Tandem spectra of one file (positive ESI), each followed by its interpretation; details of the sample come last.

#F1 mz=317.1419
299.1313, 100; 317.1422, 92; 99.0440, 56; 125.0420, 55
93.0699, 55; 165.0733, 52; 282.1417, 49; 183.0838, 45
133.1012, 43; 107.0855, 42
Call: Losses from the precursor: H2O to 299.1313. Ranked ion formulas (unconfirmed): C15H25O5S+, score 0.81. Under C15H25O5S+: main product ions: 299.1313 C15H23O4S+, 183.0838 C10H15OS+, 165.0733 C10H13S+, 125.0420 C7H9S+, 107.0855 C8H11+, 99.0440 C5H7O2+, 93.0699 C7H9+. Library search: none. RT = 4.2 min

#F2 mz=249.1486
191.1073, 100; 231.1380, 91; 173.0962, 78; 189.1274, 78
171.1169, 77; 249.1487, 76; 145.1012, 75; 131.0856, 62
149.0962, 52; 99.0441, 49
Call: C15H21O3+; most likely C15H20O3 as [M+H]+. No structure assigned. A better scan would help confirm this. RT = 4.3 min.
Peaks: 249.1487 precursor; 231.1380 C15H19O2+ loss of H2O; 191.1073 C12H15O2+ loss of C3H6O; 189.1274 C13H17O+ loss of C2H4O2; 173.0962 C12H13O+ loss of C3H8O2; 171.1169 C13H15+ loss of C2H6O3; 99.0441 C5H7O2+

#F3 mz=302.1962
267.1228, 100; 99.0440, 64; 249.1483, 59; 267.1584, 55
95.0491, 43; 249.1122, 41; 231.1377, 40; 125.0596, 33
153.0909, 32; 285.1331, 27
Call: C15H28NO5+; most likely C15H24O5 as [M+NH4]+. No structure assigned. RT = 4.4 min.
Peaks: 267.1584 C15H23O4+ loss of H2O + NH3; 249.1483 C15H21O3+ loss of 2 H2O + NH3; 231.1377 C15H19O2+ loss of H9NO3; 99.0440 C5H7O2+; 95.0491 C6H7O+

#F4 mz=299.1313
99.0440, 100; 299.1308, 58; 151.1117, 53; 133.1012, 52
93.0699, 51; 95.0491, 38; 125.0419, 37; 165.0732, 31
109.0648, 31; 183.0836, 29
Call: Tentative composition C15H23O4S+. RT = 4.5 min.
Peaks: 299.1308 precursor; 183.0836 C10H15OS+; 165.0732 C10H13S+; 125.0419 C7H9S+; 109.0648 C7H9O+; 99.0440 C5H7O2+; 95.0491 C6H7O+; 93.0699 C7H9+

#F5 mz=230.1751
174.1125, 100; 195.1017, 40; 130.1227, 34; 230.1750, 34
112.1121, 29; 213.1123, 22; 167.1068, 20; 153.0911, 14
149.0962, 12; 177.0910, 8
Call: [M+H]+ of C12H23NO3, probably Icaridin, CCC(C)OC(=O)N1CCCCC1CCO. RT = 4.7 min.
Peaks: 230.1750 precursor; 174.1125 C8H16NO3+ (piece *OC(=O)N1CCCCC1CCO); 130.1227 C7H16NO+ (piece *N1CCCCC1CCO); 112.1121 C7H14N+
Ranked candidates for C12H23NO3 [M+H]+: Icaridin, CCC(C)OC(=O)N1CCCCC1CCO, p=0.76; not listed, p=0.24

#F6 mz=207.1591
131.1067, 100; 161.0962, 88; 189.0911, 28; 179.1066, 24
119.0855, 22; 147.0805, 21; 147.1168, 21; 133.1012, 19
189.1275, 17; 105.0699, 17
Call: C10H23O4+; most likely C10H22O4 as [M+H]+. No structure assigned. Much of the strong signal is not assigned to this ion. RT = 4.7 min

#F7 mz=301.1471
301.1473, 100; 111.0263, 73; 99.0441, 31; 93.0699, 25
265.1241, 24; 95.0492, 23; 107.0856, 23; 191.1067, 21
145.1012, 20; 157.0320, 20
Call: Ranked ion formulas (unconfirmed): C15H25O4S+, score 0.83. Under C15H25O4S+: main product ions: 191.1067 C12H15O2+, 157.0320 C7H9O2S+, 111.0263 C6H7S+, 107.0856 C8H11+, 99.0441 C5H7O2+, 95.0492 C6H7O+, 93.0699 C7H9+. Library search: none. RT = 4.8 min

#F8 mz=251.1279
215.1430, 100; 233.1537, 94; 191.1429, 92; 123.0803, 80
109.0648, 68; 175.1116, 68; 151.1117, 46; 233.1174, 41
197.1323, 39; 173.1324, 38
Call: Ion formula C14H19O4+; adduct and structure open. RT = 4.9 min.
Peaks: 233.1174 C14H17O3+ loss of H2O; 175.1116 C12H15O+ loss of C2H4O3; 173.1324 C13H17+ loss of CH2O4; 109.0648 C7H9O+

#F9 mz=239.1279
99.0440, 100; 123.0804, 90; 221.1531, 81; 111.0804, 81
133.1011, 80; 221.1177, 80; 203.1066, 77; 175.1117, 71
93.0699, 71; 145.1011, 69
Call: Ion formula C13H19O4+; adduct and structure open. A better scan would help confirm this. RT = 5.0 min.
Peaks: 221.1177 C13H17O3+ loss of H2O; 203.1066 C13H15O2+ loss of 2 H2O; 175.1117 C12H15O+ loss of CH2O2 + H2O; 111.0804 C7H11O+; 99.0440 C5H7O2+; 93.0699 C7H9+

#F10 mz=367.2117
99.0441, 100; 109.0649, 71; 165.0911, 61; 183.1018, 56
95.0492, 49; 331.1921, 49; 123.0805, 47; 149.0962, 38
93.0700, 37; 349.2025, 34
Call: C20H31O6+; most likely C20H30O6 as [M+H]+. No structure assigned. A better scan would help confirm this. RT = 5.2 min.
Peaks: 183.1018 C10H15O3+; 109.0649 C7H9O+; 99.0441 C5H7O2+; 95.0492 C6H7O+; 93.0700 C7H9+

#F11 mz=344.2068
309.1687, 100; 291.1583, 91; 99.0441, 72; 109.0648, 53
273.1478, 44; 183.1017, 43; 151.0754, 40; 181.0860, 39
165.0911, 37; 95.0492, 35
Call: C17H30NO6+; most likely C17H26O6 as [M+NH4]+. No structure assigned. RT = 5.4 min.
Peaks: 291.1583 C17H23O4+ loss of 2 H2O + NH3; 273.1478 C17H21O3+ loss of H9NO3; 183.1017 C10H15O3+; 181.0860 C10H13O3+; 151.0754 C9H11O2+; 109.0648 C7H9O+; 99.0441 C5H7O2+; 95.0492 C6H7O+

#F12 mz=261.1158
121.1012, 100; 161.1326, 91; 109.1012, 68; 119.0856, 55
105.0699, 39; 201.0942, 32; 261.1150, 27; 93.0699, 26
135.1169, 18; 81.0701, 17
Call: C12H21O4S+; most likely C12H20O4S as [M+H]+. No structure assigned. RT = 5.4 min.
Peaks: 261.1150 precursor; 201.0942 C10H17O2S+ loss of C2H4O2; 161.1326 C12H17+ loss of H4O4S; 135.1169 C10H15+; 119.0856 C9H11+; 109.1012 C8H13+; 105.0699 C8H9+; 93.0699 C7H9+; 81.0701 C6H9+

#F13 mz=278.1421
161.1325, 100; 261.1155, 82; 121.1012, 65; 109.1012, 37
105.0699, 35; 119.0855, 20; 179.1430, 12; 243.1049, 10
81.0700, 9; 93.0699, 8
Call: C12H24NO4S+; most likely C12H20O4S as [M+NH4]+. No structure assigned. RT = 5.5 min.
Peaks: 261.1155 C12H21O4S+ loss of NH3; 243.1049 C12H19O3S+ loss of H2O + NH3; 179.1430 C12H19O+ loss of H5NO3S; 119.0855 C9H11+; 109.1012 C8H13+; 105.0699 C8H9+; 93.0699 C7H9+; 81.0700 C6H9+

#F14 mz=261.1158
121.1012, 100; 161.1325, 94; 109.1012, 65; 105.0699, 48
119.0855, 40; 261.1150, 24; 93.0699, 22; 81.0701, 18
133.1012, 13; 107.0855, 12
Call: C12H21O4S+; most likely C12H20O4S as [M+H]+. No structure assigned. RT = 5.5 min.
Peaks: 261.1150 precursor; 161.1325 C12H17+ loss of H4O4S; 119.0855 C9H11+; 109.1012 C8H13+; 107.0855 C8H11+; 105.0699 C8H9+; 93.0699 C7H9+; 81.0701 C6H9+

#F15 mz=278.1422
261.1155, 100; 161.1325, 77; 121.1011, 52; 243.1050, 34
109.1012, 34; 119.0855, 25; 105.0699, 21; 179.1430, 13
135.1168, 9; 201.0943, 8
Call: C12H24NO4S+; most likely C12H20O4S as [M+NH4]+. No structure assigned. RT = 5.6 min.
Peaks: 261.1155 C12H21O4S+ loss of NH3; 243.1050 C12H19O3S+ loss of H2O + NH3; 201.0943 C10H17O2S+ loss of C2H7NO2; 179.1430 C12H19O+ loss of H5NO3S; 135.1168 C10H15+; 119.0855 C9H11+; 109.1012 C8H13+; 105.0699 C8H9+

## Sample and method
Source given for the study: environmental samples
MS platform: Q Exactive
Study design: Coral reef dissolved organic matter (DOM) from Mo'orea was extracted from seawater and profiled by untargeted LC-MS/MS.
Material: seawater DOM (PPL extract)
Setting: coral reef, Mo'orea
Method: Q Exactive LC-MS/MS, PPL extract
Study: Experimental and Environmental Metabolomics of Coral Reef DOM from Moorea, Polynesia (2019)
